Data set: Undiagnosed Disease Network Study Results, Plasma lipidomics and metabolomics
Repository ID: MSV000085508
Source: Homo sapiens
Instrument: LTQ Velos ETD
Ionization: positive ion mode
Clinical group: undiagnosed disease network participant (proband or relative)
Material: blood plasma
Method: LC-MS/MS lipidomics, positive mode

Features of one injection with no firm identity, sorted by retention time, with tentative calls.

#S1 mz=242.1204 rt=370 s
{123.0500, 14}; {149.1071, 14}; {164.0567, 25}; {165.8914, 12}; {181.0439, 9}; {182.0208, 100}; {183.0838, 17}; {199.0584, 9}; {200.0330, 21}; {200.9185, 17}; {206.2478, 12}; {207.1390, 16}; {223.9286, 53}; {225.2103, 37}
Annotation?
Formula: undetermined. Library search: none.

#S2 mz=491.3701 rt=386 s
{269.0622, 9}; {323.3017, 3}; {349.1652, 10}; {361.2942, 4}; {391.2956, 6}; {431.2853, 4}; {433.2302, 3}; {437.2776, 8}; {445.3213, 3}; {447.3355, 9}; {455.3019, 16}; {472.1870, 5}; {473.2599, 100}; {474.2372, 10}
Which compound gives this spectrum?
Tentative composition C28H52NaO5+. This ion alone may not settle the call. Some main peaks are unassigned, so the spectrum may be mixed.

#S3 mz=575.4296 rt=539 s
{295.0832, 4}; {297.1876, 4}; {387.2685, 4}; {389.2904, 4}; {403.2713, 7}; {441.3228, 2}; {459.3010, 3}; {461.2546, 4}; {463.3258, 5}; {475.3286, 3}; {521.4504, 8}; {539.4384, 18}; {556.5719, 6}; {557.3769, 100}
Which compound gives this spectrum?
Tentative composition C35H59O6+.

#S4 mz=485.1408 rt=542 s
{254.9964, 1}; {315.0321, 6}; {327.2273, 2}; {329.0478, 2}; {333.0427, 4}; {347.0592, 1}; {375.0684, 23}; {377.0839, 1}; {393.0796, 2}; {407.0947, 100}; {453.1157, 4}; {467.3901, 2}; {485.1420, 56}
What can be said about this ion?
Mass differences fit C6H6 to 407.0947. Tentative formulas, best first: C21H29N2O7S2+, score 0.09. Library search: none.

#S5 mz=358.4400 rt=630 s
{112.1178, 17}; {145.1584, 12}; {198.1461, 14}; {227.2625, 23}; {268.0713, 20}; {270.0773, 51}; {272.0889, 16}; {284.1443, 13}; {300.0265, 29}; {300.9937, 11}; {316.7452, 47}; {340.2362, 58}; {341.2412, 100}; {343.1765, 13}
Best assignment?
By mass alone: 145.1584 C9H21O+. Formula: undetermined. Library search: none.

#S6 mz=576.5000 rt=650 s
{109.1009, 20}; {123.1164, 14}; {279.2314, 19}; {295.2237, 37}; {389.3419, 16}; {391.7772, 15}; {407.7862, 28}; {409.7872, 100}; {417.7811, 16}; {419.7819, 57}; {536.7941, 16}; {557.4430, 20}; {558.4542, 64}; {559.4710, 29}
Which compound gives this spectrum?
By mass alone: 123.1164 C9H15+, 109.1009 C8H13+. Formula: undetermined. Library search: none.

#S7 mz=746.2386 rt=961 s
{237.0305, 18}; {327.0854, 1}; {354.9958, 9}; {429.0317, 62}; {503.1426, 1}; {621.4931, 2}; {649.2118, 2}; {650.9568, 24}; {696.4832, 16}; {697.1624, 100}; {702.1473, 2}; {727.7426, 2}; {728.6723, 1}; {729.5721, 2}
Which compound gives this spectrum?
Reads as siloxane background ion. This scan alone may not settle the call. Confidence 0.93.

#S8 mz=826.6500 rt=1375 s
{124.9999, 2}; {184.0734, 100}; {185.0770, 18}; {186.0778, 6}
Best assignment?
A weak lead: PC O-40:4, C48H90NO7P, [M+H]+. What was isolated is the M+2 isotope of that ion. Confidence 0.70.

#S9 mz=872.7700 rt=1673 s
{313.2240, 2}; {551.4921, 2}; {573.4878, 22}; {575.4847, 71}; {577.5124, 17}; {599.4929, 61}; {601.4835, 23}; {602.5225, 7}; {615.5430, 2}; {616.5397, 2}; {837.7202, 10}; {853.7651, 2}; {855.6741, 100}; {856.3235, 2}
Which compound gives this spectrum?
Tentative composition C55H102NO6+. Some main peaks are unassigned, so the spectrum may be mixed.

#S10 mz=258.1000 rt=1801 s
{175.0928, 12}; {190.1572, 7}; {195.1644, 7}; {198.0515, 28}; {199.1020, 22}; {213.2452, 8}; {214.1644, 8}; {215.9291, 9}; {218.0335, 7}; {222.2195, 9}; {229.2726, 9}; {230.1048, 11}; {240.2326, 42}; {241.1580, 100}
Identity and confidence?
Mass differences fit CO to 230.1048. Formula: undetermined. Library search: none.
